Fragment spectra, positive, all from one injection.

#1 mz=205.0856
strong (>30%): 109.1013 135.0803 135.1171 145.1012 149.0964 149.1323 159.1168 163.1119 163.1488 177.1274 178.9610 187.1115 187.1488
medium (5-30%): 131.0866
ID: The ion is C12H13O3+. This scan alone may not settle the call. tR 199 s.

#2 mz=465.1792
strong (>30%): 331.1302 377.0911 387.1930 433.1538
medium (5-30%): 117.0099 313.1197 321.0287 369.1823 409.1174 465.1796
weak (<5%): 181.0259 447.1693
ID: Mass differences fit CH4O to 433.1538, C4H8 to 409.1174. Tentative formulas, best first: C20H35O8P2+ 0.77. The first would be C20H34O8P2 as [M+H]+. Assuming C20H35O8P2+: fragments: 447.1693 C20H33O7P2+, 433.1538 C19H31O7P2+, 409.1174 C16H27O8P2+, 377.0911 C15H23O7P2+, 369.1823 C19H30O5P+, 321.0287 C11H15O7P2+, 313.1197 C15H22O5P+, 181.0259 C5H10O5P+. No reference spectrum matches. tR 216 s.

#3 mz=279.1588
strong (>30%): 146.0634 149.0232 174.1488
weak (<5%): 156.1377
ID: The ion is C16H23O4+. This scan alone may not settle the call. tR 194 s.

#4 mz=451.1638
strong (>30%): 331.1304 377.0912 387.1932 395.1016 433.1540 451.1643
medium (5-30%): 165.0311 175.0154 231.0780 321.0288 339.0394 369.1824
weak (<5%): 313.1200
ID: Mass differences fit H2O to 433.1540, C4H8 to 395.1016. Tentative formulas, best first: C19H33O8P2+ 0.52. The first would be C19H32O8P2 as [M+H]+. Assuming C19H33O8P2+: fragments: 433.1540 C19H31O7P2+, 395.1016 C15H25O8P2+, 377.0912 C15H23O7P2+, 369.1824 C19H30O5P+, 339.0394 C11H17O8P2+, 321.0288 C11H15O7P2+, 313.1200 C15H22O5P+, 231.0780 C10H16O4P+, 175.0154 C6H8O4P+, 165.0311 C5H10O4P+. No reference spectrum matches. tR 204 s.

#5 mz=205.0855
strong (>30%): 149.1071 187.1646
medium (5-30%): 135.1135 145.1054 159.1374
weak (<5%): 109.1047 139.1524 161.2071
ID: Best ion formula, uncertain: C12H13O3+. This scan alone may not settle the call. Some main peaks are unassigned, so the spectrum may be mixed. tR 207 s.

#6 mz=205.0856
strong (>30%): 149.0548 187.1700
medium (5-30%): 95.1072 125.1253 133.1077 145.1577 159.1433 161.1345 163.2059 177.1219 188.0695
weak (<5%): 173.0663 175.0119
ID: The ion is C12H13O3+. This scan alone may not settle the call. Some main peaks are unassigned, so the spectrum may be mixed. tR 191 s.

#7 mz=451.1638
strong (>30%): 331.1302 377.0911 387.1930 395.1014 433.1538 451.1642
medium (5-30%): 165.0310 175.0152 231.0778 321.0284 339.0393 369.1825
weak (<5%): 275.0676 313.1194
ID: Mass differences fit H2O to 433.1538, C4H8 to 395.1014. Tentative formulas, best first: C19H33O8P2+ 0.54. The first would be C19H32O8P2 as [M+H]+. Assuming C19H33O8P2+: fragment formulas: 433.1538 C19H31O7P2+, 395.1014 C15H25O8P2+, 377.0911 C15H23O7P2+, 369.1825 C19H30O5P+, 339.0393 C11H17O8P2+, 321.0284 C11H15O7P2+, 313.1194 C15H22O5P+, 231.0778 C10H16O4P+, 175.0152 C6H8O4P+, 165.0310 C5H10O4P+. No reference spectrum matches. tR 214 s.

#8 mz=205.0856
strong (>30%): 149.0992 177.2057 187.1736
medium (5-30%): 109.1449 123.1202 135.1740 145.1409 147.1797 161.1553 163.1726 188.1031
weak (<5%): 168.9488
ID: Best ion formula, uncertain: C12H13O3+. This scan alone may not settle the call. Some main peaks are unassigned, so the spectrum may be mixed. tR 200 s.

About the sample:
Source: Homo sapiens
Mass spectrometer: LTQ Velos ETD
Sample metadata: method: lipidomics LC-MS/MS positive mode; clinical group: reference population (no known metabolic disease); material: cerebrospinal fluid
Dataset: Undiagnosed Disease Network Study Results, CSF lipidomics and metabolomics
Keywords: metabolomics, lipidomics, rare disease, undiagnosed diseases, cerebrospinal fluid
